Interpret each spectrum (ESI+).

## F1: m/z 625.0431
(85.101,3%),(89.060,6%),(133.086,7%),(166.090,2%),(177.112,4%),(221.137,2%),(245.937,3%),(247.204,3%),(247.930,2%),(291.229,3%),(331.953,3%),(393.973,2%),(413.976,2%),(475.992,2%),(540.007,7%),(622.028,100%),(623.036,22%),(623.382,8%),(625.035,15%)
Fragments with one fitting formula: 133.086 C6H13O3+, 89.060 C4H9O2+. Formula: undetermined. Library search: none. It comes off at 6.1 min.

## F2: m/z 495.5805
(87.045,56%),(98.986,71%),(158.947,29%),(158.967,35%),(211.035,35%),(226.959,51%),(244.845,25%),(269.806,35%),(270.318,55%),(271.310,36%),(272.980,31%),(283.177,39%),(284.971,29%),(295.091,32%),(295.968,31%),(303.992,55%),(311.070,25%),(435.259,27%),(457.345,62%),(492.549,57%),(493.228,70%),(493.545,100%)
Fragments with one fitting formula: 87.045 C4H7O2+. Formula: undetermined. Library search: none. It comes off at 10.2 min.

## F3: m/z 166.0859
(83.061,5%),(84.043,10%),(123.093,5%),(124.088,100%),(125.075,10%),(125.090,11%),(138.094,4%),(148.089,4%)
The ion is C9H12NO2+. A better scan would help confirm this. (p = 0.91). It comes off at 8.5 min.

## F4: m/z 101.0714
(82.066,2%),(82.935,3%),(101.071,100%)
Tentative composition C4H9N2O+. It comes off at 9.6 min.

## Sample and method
Sample origin: Homo sapiens
Acquired on: maXis impact HD
Method: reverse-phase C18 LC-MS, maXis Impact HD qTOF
Extract: 90% ethanol-water
Material: stool (fecal swab)
Dataset: American Gut Phase 1 - Metabolomics
MassIVE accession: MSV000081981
